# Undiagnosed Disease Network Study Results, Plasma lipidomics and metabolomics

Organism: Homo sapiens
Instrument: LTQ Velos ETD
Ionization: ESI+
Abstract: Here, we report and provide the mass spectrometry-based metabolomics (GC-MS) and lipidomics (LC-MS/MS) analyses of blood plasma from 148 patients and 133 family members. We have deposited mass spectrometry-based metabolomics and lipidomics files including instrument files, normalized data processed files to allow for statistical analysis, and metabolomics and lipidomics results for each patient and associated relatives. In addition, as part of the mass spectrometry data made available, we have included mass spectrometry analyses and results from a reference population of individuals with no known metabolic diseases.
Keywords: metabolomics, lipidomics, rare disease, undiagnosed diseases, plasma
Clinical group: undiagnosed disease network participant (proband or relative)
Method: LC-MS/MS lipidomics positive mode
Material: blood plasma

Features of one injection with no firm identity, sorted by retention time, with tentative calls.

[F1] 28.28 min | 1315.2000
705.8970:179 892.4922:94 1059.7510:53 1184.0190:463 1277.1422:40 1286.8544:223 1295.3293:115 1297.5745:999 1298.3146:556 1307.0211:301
Ion formula C90H156NO4+; adduct and structure open. This ion alone may not settle the call.

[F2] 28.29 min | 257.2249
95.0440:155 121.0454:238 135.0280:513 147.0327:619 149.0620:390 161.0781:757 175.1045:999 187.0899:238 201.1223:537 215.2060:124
Ion formula C19H29+; adduct and structure open. A better scan would help confirm this. Much of the strong signal is not assigned to this ion.

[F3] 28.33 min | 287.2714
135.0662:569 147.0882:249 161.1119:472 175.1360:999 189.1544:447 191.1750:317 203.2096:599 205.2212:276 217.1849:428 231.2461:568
Ion formula C21H35+; adduct and structure open. A better scan would help confirm this. Much of the strong signal is not assigned to this ion.

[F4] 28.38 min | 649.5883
95.0852:92[C7H11+] 109.1010:75[C8H13+] 319.2627:97[C21H35O2+] 321.2785:93[C21H37O2+] 333.2783:110[C22H37O2+] 361.3099:114[C24H41O2+] 373.3097:108[C25H41O2+] 387.3252:75[C26H43O2+] 441.3723:76[C30H49O2+] 649.5911:999[C45H77O2+ precursor]
Ion formula probably C45H77O2+.

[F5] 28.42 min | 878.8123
577.5557:979[C38H73O3+] 578.6073:172 579.5614:888 580.5630:147 599.5267:103 605.5843:999[C40H77O3+] 606.5990:146 625.5497:55 861.8495:130 862.8810:89
Ion formula probably C55H108NO6+.

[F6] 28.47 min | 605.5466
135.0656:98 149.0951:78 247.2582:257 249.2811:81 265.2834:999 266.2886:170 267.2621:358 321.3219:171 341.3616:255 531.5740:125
Ion formula probably C39H73O4+. A better scan would help confirm this. Much of the strong signal is not assigned to this ion.

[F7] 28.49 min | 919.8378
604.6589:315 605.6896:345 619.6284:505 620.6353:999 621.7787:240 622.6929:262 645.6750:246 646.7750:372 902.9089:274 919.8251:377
Ion formula probably C57H111N2O6+. This ion alone may not settle the call.

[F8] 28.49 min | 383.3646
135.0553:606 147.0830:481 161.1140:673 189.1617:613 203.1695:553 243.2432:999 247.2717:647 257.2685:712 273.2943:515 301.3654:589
Ion formula C28H47+; adduct and structure open. A better scan would help confirm this. Much of the strong signal is not assigned to this ion.

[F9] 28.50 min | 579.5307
95.0851:593[C7H11+] 97.1007:236[C7H13+] 109.1008:436[C8H13+] 111.1165:119[C8H15+] 123.1165:252[C9H15+] 137.1322:118[C10H17+] 151.1478:52[C11H19+] 239.2364:174[C16H31O+] 267.2679:92[C18H35O+] 579.5324:999[C37H71O4+ precursor]
Ion formula probably C37H71O4+.

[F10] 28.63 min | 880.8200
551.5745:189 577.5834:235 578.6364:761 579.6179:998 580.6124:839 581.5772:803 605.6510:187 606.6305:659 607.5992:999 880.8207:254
Ion formula probably C55H108NO6+.

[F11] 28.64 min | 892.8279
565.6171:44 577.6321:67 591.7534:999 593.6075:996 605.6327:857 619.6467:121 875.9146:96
Ion formula probably C56H110NO6+. A better scan would help confirm this.

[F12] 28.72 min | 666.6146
311.3250:53 369.3386:999[C26H43N+•] 370.0066:51 608.3741:52 609.3779:96 610.4409:241 630.9923:41 631.7073:153 648.6725:215 649.5618:260
Ion formula probably C45H80NO2+. A better scan would help confirm this.

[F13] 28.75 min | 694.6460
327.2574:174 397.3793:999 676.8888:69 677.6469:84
Ion formula probably C47H84NO2+. A better scan would help confirm this.

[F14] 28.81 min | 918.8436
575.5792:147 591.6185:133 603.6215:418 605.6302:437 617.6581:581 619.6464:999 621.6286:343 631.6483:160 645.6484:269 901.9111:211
Ion formula probably C58H112NO6+.

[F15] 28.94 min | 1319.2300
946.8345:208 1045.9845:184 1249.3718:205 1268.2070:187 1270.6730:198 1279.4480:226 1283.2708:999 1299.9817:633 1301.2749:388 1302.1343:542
Ion formula probably C90H160NO4+. This ion alone may not settle the call.
